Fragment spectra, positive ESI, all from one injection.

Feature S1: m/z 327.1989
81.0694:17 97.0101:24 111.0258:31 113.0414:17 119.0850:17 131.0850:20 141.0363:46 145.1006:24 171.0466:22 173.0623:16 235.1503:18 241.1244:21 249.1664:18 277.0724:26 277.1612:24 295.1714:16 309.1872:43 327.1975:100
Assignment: Ion formula C18H31O3S+; adduct and structure open. This scan alone may not settle the call. Estimated probability 0.93. It comes off at 4.6 min.
Assigned peaks: 327.1975 C18H31O3S+ (precursor); 309.1872 C18H29O2S+; 295.1714 C17H27O2S+; 277.1612 C17H25OS+; 249.1664 C16H25S+; 241.1244 C13H21O2S+; 235.1503 C15H23S+; 173.0623 C8H13O2S+; 171.0466 C8H11O2S+; 145.1006 C11H13+; 141.0363 C7H9OS+; 131.0850 C10H11+; 119.0850 C9H11+; 113.0414 C6H9S+; 111.0258 C6H7S+; 97.0101 C5H5S+; 81.0694 C6H9+

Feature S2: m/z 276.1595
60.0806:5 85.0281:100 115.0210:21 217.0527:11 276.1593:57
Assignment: Ion formula probably C16H22NO3+. Estimated probability 0.81. It comes off at 2.2 min.
Assigned peaks: 276.1593 C16H22NO3+ (precursor); 85.0281 C4H5O2+; 60.0806 C3H10N+

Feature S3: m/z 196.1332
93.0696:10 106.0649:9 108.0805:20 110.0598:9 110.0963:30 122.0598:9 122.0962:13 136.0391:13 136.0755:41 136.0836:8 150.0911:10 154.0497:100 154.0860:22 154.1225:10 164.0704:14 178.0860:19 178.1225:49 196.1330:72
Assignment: Ion formula C11H18NO2+; adduct and structure open. Estimated probability 0.99. It comes off at 4.3 min.
Assigned peaks: 196.1330 C11H18NO2+ (precursor); 178.1225 C11H16NO+; 154.1225 C9H16NO+; 154.0860 C8H12NO2+; 150.0911 C9H12NO+; 136.0755 C8H10NO+; 122.0962 C8H12N+; 122.0598 C7H8NO+; 110.0963 C7H12N+; 110.0598 C6H8NO+; 108.0805 C7H10N+; 106.0649 C7H8N+; 93.0696 C7H9+

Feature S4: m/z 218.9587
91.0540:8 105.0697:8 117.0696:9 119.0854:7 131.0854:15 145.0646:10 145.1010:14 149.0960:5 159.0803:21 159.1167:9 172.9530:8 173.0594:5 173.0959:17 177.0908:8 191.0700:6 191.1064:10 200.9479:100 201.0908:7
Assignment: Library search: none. Formula: undetermined. Neutral losses: H2O to 200.9479. It comes off at 4.4 min.

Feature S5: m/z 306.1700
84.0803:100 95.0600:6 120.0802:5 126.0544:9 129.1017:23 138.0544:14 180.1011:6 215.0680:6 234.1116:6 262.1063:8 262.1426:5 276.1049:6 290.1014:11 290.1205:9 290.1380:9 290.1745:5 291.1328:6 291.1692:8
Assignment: Ion formula C17H24NO4+; adduct and structure open. This scan alone may not settle the call. Estimated probability 0.93. It comes off at 2.2 min.
Assigned peaks: 290.1380 C16H20NO4+; 262.1426 C15H20NO3+; 262.1063 C14H16NO4+; 234.1116 C13H16NO3+; 180.1011 C10H14NO2+; 138.0544 C7H8NO2+; 126.0544 C6H8NO2+; 120.0802 C8H10N+; 84.0803 C5H10N+

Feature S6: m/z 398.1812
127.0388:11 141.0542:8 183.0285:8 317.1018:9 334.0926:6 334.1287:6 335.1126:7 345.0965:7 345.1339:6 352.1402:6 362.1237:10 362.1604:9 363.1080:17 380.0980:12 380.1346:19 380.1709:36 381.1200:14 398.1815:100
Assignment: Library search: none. Formula: undetermined. Neutral losses: H2O to 380.1709, 2 H2O to 362.1604. Small ions: 141.0542 C7H9O3+, 127.0388 C6H7O3+. It comes off at 2.8 min.

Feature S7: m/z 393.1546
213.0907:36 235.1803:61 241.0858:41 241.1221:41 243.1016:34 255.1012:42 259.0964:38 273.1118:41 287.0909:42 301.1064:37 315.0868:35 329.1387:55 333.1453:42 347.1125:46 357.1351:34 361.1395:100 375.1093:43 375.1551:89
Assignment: Ion formula probably C20H25O8+. Estimated probability 0.58. It comes off at 4.0 min.
Assigned peaks: 347.1125 C18H19O7+; 329.1387 C19H21O5+; 315.0868 C17H15O6+; 301.1064 C17H17O5+; 287.0909 C16H15O5+; 273.1118 C16H17O4+; 259.0964 C15H15O4+; 255.1012 C16H15O3+; 243.1016 C15H15O3+; 241.1221 C16H17O2+; 241.0858 C15H13O3+; 213.0907 C14H13O2+

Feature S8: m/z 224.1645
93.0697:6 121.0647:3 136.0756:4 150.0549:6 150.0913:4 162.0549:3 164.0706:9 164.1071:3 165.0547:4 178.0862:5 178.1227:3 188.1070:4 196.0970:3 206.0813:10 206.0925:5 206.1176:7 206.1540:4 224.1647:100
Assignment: Ion formula probably C13H22NO2+. This spectrum alone may not be enough to confirm it. It comes off at 2.2 min.

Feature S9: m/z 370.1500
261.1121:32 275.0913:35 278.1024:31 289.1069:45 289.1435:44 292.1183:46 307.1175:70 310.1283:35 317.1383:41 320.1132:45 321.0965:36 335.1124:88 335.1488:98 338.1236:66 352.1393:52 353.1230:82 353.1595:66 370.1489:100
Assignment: Ion formula C17H24NO8+; adduct and structure open. Estimated probability 0.99. It comes off at 4.7 min.
Assigned peaks: 370.1489 C17H24NO8+ (precursor); 353.1230 C17H21O8+; 352.1393 C17H22NO7+; 338.1236 C16H20NO7+; 335.1124 C17H19O7+; 321.0965 C16H17O7+; 320.1132 C16H18NO6+; 310.1283 C15H20NO6+; 307.1175 C16H19O6+; 292.1183 C15H18NO5+; 289.1069 C16H17O5+; 278.1024 C14H16NO5+; 275.0913 C15H15O5+; 261.1121 C15H17O4+

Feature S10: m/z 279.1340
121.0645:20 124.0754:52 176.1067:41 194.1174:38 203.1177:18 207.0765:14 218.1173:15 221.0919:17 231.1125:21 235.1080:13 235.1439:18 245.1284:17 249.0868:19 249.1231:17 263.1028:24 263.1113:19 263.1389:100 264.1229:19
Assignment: Likely metal adduct ion. Estimated probability 0.60. It comes off at 2.4 min.

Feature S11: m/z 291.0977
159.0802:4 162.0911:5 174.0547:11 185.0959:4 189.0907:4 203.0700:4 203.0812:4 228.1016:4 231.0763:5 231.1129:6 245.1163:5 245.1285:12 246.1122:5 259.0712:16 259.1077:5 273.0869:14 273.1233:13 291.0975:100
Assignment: Ion formula probably C14H15N2O5+. Possibly formed in the source. Estimated probability 0.83. It comes off at 3.0 min.
Assigned peaks: 291.0975 C14H15N2O5+ (precursor); 273.0869 C14H13N2O4+; 259.0712 C13H11N2O4+; 231.0763 C12H11N2O3+; 203.0812 C11H11N2O2+; 203.0700 C12H11O3+; 189.0907 C12H13O2+; 185.0959 C13H13O+; 174.0547 C10H8NO2+; 162.0911 C10H12NO+; 159.0802 C11H11O+

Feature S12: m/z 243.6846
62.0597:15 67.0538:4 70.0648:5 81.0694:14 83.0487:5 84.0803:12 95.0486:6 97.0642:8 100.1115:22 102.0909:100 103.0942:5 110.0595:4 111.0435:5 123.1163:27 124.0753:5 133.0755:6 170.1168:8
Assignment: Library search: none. Formula: undetermined. It comes off at 2.2 min.

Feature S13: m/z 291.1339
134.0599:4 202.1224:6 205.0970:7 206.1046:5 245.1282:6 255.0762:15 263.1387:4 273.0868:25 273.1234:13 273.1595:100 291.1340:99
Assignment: Ion formula probably C15H19N2O4+. It comes off at 2.0 min.

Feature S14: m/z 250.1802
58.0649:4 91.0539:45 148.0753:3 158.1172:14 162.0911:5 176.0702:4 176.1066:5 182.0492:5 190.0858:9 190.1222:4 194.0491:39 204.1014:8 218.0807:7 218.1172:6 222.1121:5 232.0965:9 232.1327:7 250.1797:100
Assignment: Ion formula C15H24NO2+; adduct and structure open. It comes off at 3.1 min.

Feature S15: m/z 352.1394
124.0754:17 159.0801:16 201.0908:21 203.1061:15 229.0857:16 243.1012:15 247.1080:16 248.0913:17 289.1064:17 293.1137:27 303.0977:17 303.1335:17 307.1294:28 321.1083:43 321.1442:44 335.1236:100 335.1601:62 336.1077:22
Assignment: Probably not a sample metabolite as such: calcium adduct ion, CaC11H26N3O7+. Estimated probability 0.58. It comes off at 3.0 min.

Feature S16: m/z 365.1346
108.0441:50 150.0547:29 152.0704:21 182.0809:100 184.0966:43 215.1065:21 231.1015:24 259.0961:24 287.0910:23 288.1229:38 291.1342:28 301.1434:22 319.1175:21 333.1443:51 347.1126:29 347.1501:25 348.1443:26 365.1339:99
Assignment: Ion formula probably C17H21N2O7+. This spectrum alone may not be enough to confirm it. Estimated probability 0.63. It comes off at 4.6 min.
Assigned peaks: 365.1339 C17H21N2O7+ (precursor); 291.1342 C15H19N2O4+; 288.1229 C16H18NO4+; 287.0910 C16H15O5+; 259.0961 C15H15O4+; 231.1015 C14H15O3+; 215.1065 C14H15O2+; 184.0966 C9H14NO3+; 182.0809 C9H12NO3+; 152.0704 C8H10NO2+; 150.0547 C8H8NO2+; 108.0441 C6H6NO+

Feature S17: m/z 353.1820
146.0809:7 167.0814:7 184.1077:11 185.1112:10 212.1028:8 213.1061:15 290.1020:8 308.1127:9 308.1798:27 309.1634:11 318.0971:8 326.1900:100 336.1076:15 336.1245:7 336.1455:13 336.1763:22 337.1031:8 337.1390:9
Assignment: Ion formula C16H25N4O5+; adduct and structure open. This scan alone may not settle the call. Much of the strong signal is not assigned to this ion. It comes off at 2.3 min.

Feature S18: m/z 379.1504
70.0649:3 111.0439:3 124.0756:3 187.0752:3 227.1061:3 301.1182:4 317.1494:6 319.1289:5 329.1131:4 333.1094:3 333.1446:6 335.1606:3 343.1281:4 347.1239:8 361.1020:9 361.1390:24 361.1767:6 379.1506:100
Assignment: Ion formula probably C18H23N2O7+. This scan alone may not settle the call. Estimated probability 0.71. It comes off at 2.6 min.
Assigned peaks: 379.1506 C18H23N2O7+ (precursor); 361.1390 C18H21N2O6+; 347.1239 C17H19N2O6+; 343.1281 C18H19N2O5+; 335.1606 C17H23N2O5+; 333.1446 C17H21N2O5+; 329.1131 C17H17N2O5+; 319.1289 C16H19N2O5+; 317.1494 C17H21N2O4+; 301.1182 C16H17N2O4+; 227.1061 C15H15O2+; 187.0752 C12H11O2+; 124.0756 C7H10NO+; 111.0439 C6H7O2+; 70.0649 C4H8N+

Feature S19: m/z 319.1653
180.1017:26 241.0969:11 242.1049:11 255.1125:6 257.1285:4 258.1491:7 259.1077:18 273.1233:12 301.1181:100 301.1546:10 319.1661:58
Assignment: Ion formula probably C17H23N2O4+. It comes off at 2.1 min.

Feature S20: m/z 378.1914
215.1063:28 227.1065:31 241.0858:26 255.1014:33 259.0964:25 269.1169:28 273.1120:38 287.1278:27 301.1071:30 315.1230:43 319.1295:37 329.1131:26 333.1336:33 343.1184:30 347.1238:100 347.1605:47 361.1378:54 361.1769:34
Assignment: Ion formula probably C20H28NO6+. Estimated probability 0.89. It comes off at 3.9 min.
Assigned peaks: 333.1336 C18H21O6+; 315.1230 C18H19O5+; 301.1071 C17H17O5+; 287.1278 C17H19O4+; 273.1120 C16H17O4+; 269.1169 C17H17O3+; 259.0964 C15H15O4+; 227.1065 C15H15O2+; 215.1063 C14H15O2+

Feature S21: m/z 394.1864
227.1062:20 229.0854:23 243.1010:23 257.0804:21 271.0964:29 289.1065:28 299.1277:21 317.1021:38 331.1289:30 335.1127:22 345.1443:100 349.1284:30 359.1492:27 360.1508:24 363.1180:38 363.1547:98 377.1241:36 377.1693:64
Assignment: Ion C20H28NO7+, likely [M+NH4]+ of C20H24O7; structure open. Estimated probability 0.96. It comes off at 4.4 min.
Assigned peaks: 359.1492 C20H23O6+; 349.1284 C18H21O7+; 335.1127 C17H19O7+; 317.1021 C17H17O6+; 299.1277 C18H19O4+; 289.1065 C16H17O5+; 243.1010 C15H15O3+; 229.0854 C14H13O3+; 227.1062 C15H15O2+

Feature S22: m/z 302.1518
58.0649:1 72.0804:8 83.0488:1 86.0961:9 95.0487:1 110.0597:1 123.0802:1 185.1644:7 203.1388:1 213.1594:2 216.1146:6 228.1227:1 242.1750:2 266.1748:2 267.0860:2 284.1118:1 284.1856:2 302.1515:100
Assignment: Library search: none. Formula: undetermined. Neutral losses: HCl to 266.1748. Small ions: 123.0802 C8H11O+, 110.0597 C6H8NO+, 95.0487 C6H7O+, 86.0961 C5H12N+, 83.0488 C5H7O+, 72.0804 C4H10N+, 58.0649 C3H8N+. Often a marker: 86.0961 (leucine or isoleucine immonium); isomers are possible. It comes off at 2.7 min.

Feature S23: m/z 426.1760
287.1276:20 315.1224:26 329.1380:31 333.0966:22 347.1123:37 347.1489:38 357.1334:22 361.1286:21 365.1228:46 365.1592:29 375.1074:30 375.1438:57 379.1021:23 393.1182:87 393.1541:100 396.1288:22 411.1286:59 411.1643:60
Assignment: Ion formula probably C20H28NO9+. Estimated probability 0.58. It comes off at 4.4 min.
Assigned peaks: 396.1288 C18H22NO9+; 365.1592 C19H25O7+; 365.1228 C18H21O8+; 361.1286 C19H21O7+; 347.1489 C19H23O6+; 347.1123 C18H19O7+; 333.0966 C17H17O7+; 329.1380 C19H21O5+; 315.1224 C18H19O5+; 287.1276 C17H19O4+

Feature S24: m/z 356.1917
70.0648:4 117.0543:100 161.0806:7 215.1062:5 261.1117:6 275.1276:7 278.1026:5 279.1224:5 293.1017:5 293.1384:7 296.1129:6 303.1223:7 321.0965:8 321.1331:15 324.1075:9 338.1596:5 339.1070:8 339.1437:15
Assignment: Tentatively COC(=O)COCCOCCOCCOCCOCC(=O)OC or a related isomer (C14H26O9, [M+NH4]+). Estimated probability 0.50. It comes off at 4.6 min.
Structure candidates for C14H26O9 [M+NH4]+, most likely first: COC(=O)COCCOCCOCCOCCOCC(=O)OC, p=0.22; O=C(O)CCOCCOCCOCCOCCOCCC(=O)O, p=0.09; not listed, p=0.69
Assigned peaks: 161.0806 C7H13O4+; 117.0543 C5H9O3+

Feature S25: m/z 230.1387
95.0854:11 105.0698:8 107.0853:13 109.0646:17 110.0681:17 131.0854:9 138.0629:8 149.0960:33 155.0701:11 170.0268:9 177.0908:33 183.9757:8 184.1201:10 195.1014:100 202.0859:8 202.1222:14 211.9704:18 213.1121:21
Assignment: Ion C11H20NO4+, likely [M+NH4]+ of C11H16O4; structure open. This scan alone may not settle the call. Estimated probability 0.92. It comes off at 4.6 min.
Assigned peaks: 213.1121 C11H17O4+; 195.1014 C11H15O3+; 177.0908 C11H13O2+; 155.0701 C8H11O3+; 149.0960 C10H13O+; 131.0854 C10H11+; 109.0646 C7H9O+; 107.0853 C8H11+; 105.0698 C8H9+; 95.0854 C7H11+

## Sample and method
Mass spectrometer: Orbitrap Fusion Lumos
Material: marine dissolved organic matter
Method: positive mode, MS2, Orbitrap Fusion Lumos
Data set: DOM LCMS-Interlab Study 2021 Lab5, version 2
